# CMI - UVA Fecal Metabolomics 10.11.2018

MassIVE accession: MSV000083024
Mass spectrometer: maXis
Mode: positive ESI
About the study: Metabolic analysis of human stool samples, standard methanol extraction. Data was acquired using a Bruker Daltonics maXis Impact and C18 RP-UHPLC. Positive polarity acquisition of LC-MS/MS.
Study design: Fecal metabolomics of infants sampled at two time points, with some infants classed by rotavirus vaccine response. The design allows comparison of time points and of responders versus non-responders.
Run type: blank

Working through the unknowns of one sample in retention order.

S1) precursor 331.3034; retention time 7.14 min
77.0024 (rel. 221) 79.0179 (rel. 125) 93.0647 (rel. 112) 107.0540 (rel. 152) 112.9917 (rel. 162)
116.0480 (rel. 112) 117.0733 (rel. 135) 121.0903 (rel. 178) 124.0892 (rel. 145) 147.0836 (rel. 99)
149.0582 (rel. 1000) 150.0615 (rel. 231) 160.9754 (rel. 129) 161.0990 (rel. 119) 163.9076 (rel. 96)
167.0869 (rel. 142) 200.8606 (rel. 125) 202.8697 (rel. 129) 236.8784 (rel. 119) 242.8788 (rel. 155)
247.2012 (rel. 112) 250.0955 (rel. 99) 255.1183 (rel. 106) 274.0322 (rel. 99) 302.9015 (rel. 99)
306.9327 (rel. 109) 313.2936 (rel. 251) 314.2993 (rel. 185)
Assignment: Losses from the precursor: H2O to 313.2936. Low-mass fragments fit 79.0179 C5H3O+.

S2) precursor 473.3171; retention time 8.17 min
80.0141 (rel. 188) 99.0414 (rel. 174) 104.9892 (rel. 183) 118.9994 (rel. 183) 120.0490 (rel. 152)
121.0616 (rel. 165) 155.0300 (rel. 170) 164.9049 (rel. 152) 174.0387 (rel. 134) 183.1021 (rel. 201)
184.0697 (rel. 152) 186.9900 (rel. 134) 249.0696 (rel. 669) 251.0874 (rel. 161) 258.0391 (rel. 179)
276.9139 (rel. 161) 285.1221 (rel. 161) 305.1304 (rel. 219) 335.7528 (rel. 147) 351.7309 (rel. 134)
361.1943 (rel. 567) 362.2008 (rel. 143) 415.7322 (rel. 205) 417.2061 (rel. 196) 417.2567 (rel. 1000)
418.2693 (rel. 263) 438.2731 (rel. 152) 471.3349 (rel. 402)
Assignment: Ion formula probably C31H41N2O2+. Some main peaks are unassigned, so the spectrum may be mixed.

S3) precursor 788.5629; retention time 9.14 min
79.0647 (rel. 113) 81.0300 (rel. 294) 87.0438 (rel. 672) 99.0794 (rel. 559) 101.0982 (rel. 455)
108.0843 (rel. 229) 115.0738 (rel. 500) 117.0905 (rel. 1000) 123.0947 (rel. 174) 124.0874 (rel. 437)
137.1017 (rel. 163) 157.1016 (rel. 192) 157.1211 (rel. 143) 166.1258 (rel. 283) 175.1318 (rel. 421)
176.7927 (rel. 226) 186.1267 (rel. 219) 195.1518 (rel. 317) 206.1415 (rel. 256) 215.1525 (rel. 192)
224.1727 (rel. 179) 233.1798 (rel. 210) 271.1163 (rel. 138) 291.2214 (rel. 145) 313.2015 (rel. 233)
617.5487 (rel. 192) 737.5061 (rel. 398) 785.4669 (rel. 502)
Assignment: Low-mass fragments fit 157.1016 C12H13+, 87.0438 C4H7O2+.

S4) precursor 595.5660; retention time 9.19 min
79.0539 (rel. 96)[C6H7+] 81.0698 (rel. 154)[C6H9+] 95.0838 (rel. 155) 97.0645 (rel. 86)[C6H9O+] 97.1010 (rel. 212)[C7H13+]
109.1028 (rel. 78) 111.0801 (rel. 88)[C7H11O+] 111.1155 (rel. 171) 121.1007 (rel. 87)[C9H13+] 135.1171 (rel. 206)[C10H15+]
149.1342 (rel. 176) 163.1471 (rel. 100)[C12H19+] 165.1623 (rel. 90) 195.1738 (rel. 81)[C13H23O+] 241.2170 (rel. 91)[C15H29O2+]
247.2408 (rel. 253)[C18H31+] 248.2470 (rel. 174) 265.2539 (rel. 755)[C18H33O+] 266.2550 (rel. 273) 309.3275 (rel. 185)
310.3103 (rel. 693) 311.2963 (rel. 1000)[C20H39O2+] 312.3037 (rel. 288) 313.3047 (rel. 72) 327.3430 (rel. 336)
328.3434 (rel. 119) 355.0731 (rel. 73) 593.5955 (rel. 307)
Assignment: Ion formula probably C38H75O4+. Estimated probability 0.89.

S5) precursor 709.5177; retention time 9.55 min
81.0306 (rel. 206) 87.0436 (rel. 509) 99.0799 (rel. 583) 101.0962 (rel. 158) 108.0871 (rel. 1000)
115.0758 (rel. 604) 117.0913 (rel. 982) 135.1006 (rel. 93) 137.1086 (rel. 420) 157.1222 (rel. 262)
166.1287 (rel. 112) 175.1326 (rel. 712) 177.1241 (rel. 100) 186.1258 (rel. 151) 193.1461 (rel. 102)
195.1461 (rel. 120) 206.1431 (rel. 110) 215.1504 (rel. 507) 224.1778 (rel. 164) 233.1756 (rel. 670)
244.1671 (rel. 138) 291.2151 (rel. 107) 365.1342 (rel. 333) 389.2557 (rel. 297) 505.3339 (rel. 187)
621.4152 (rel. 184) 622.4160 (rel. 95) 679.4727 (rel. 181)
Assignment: Low-mass fragments fit 137.1086 C8H13N2+, 135.1006 C6H15O3+, 87.0436 C4H7O2+.

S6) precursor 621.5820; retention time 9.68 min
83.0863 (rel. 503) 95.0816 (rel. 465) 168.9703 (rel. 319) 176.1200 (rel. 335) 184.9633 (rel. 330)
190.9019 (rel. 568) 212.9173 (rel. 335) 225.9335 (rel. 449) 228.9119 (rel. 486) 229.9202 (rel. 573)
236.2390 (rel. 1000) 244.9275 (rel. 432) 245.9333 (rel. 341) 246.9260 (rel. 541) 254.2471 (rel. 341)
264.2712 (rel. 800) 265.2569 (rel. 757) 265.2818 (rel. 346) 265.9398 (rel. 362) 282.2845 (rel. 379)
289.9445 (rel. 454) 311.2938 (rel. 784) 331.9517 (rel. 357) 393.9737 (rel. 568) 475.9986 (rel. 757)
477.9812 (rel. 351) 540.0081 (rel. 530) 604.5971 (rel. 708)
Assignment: Ion formula probably C40H77O4+.

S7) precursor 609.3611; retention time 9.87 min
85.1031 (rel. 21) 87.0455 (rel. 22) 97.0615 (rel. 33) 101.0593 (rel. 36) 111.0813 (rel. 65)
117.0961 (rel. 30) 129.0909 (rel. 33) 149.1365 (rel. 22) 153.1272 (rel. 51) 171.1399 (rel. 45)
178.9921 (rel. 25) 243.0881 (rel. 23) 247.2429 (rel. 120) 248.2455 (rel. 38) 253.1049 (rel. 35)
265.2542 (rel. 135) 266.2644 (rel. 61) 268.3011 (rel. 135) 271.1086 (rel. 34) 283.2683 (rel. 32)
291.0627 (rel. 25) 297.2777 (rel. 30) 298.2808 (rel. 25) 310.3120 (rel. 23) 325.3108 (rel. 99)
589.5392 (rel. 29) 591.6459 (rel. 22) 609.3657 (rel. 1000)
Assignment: Low-mass fragments fit 111.0813 C7H11O+, 87.0455 C4H7O2+.

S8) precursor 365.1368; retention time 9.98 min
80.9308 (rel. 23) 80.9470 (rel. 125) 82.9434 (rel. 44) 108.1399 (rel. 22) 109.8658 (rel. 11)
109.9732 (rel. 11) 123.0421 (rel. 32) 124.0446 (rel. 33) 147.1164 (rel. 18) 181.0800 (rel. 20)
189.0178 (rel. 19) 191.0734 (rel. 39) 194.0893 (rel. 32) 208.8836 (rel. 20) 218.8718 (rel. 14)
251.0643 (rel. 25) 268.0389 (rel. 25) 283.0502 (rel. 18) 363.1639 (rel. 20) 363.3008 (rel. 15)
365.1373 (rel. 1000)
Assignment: Ion formula probably C20H22NaO5+. A better scan would help confirm this.
